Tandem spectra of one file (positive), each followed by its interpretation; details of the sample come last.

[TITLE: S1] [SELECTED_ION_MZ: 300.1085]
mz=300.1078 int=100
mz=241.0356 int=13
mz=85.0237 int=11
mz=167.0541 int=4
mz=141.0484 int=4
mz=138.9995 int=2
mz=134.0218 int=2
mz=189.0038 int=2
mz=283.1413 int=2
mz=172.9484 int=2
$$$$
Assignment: Tentative composition C13H18NO7+. This scan alone may not settle the call. Elutes at 0.4 min.

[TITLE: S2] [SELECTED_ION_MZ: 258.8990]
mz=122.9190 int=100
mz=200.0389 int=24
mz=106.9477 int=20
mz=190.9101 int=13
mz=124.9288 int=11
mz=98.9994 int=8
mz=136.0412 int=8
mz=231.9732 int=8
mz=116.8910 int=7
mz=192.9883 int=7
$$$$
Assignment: Reads as inorganic or metal-containing ion. This scan alone may not settle the call. Elutes at 0.2 min.

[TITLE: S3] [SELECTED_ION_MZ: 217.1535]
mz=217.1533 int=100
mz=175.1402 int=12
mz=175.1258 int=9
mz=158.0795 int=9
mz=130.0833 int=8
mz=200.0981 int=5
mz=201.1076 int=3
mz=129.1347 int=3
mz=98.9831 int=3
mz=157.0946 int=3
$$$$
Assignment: Mass differences fit C3H9N to 158.0795. Elutes at 0.3 min.

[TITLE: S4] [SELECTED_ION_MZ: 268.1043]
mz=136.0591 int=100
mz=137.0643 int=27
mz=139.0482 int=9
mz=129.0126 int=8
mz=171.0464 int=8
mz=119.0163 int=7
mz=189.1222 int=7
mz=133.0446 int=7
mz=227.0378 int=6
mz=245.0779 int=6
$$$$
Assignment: [M+H]+ of C10H13N5O4; a weak lead is Adenosine, Nc1ncnc2c1ncn2C1OC(CO)C(O)C1O or something close to it. This scan alone may not settle the call. Elutes at 0.4 min.
Structure candidates for C10H13N5O4 [M+H]+, most likely first: Adenosine, Nc1ncnc2c1ncn2C1OC(CO)C(O)C1O: 30% | other: 70%
Peak assignments: 136.0591 C4H10NO4+ loss of C6H4N4

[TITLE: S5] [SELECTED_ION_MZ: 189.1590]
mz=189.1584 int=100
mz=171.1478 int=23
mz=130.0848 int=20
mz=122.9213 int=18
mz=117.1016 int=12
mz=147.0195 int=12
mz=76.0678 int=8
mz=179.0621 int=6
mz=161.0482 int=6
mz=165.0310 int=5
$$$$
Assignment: Tentative composition C9H21N2O2+. Elutes at 0.2 min.

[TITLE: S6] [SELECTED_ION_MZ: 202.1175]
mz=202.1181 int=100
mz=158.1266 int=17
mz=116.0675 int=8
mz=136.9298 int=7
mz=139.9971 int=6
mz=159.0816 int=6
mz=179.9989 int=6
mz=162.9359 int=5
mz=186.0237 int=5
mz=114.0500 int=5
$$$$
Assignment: Mass differences fit CO2 to 158.1266. Low-mass fragments fit 158.1266 C7H16N3O+. Elutes at 0.4 min.

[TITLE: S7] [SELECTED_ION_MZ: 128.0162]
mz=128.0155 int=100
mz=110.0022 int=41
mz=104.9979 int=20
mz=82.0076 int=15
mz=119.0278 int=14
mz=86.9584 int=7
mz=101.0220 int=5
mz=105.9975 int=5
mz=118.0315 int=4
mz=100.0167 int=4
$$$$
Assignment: Composition C5H6NOS+; not identified further. This scan alone may not settle the call. Elutes at 0.2 min.

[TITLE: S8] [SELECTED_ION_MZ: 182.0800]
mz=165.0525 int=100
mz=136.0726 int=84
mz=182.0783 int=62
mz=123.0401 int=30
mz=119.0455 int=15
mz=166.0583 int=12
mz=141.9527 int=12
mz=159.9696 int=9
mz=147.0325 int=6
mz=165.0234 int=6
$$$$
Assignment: Composition C9H12NO3+; not identified further. This scan alone may not settle the call. Elutes at 0.4 min.

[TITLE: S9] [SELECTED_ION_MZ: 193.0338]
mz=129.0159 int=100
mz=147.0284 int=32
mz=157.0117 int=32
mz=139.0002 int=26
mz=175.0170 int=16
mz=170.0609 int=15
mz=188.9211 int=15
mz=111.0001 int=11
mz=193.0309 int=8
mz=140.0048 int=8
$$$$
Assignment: Composition C6H9O7+; not identified further. This scan alone may not settle the call. Much of the strong signal is not assigned to this ion. Elutes at 0.3 min.

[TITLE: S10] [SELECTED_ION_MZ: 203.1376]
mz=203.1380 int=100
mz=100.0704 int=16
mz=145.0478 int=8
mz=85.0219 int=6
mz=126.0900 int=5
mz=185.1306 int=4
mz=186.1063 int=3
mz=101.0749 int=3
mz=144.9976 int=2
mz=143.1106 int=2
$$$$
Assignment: Likely formula C9H18N2O3 ([M+H]+, ion C9H19N2O3+). Elutes at 0.3 min.

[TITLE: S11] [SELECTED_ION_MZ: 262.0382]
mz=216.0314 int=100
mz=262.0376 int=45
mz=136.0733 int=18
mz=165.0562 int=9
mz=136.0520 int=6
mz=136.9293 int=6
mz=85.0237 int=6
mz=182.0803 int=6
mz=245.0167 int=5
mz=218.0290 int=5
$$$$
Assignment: Likely tyrosine O-sulfate, NC(Cc1ccc(OS(=O)(=O)O)cc1)C(=O)O (C9H11NO6S, [M+H]+). Likely class: Carboxylic acids and derivatives. Elutes at 0.4 min.
Structure candidates for C9H11NO6S [M+H]+, most likely first: tyrosine O-sulfate, NC(Cc1ccc(OS(=O)(=O)O)cc1)C(=O)O: 70% | other: 30%
Peak assignments: 182.0803 C9H12NO3+ loss of SO3 | 216.0314 C8H10NO4S+ loss of CH2O2 | 262.0376 C9H12NO6S+ (precursor)

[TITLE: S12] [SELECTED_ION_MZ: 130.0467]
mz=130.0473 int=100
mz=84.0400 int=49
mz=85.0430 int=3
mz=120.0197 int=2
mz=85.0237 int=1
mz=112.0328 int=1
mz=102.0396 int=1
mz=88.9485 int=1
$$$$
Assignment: Composition C3H9NNaO3+; not identified further. This scan alone may not settle the call. Elutes at 0.3 min.
Peak assignments: 84.0400 C2H7NNaO+ loss of CH2O2 | 130.0473 C3H9NNaO3+ (precursor)

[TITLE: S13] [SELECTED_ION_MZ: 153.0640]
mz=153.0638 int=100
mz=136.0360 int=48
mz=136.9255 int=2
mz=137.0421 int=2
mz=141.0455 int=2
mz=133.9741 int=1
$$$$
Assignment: Tentative composition C7H9N2O2+. This scan alone may not settle the call. Elutes at 0.4 min.

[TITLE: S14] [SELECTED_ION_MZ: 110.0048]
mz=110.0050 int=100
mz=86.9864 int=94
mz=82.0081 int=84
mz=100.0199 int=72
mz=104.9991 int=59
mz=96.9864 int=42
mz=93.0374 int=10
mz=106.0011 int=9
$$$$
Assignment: Tentative composition C5H4NS+. This ion alone may not settle the call. Much of the strong signal is not assigned to this ion. Elutes at 0.2 min.

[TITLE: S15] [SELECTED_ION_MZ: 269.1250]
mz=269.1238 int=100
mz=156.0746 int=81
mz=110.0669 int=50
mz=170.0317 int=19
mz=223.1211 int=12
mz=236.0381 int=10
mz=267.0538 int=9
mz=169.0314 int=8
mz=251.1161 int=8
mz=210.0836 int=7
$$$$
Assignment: [M+H]+ of C11H16N4O4; a weak lead is N-Acetyl-L-carnosine, CC(=O)NCCC(=O)NC(Cc1cnc[nH]1)C(=O)O or something close to it. This scan alone may not settle the call. Elutes at 0.3 min.
Structure candidates for C11H16N4O4 [M+H]+, most likely first: N-Acetyl-L-carnosine, CC(=O)NCCC(=O)NC(Cc1cnc[nH]1)C(=O)O: 17% | Hydroxyprolyl-Histidine, O=C(O)C(Cc1cnc[nH]1)NC(=O)C1CC(O)CN1: 13% | NCC(=O)CCC(=O)NC(Cc1cnc[nH]1)C(=O)O (in silico): 4% | other: 66%
Peak assignments: 156.0746 C6H10N3O2+ loss of C5H7NO2 | 269.1238 C11H17N4O4+ (precursor)

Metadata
Species: Homo sapiens
MS platform: maXis
Material: urine
Clinical group: healthy
Dataset: DrugMetabolism
Tags: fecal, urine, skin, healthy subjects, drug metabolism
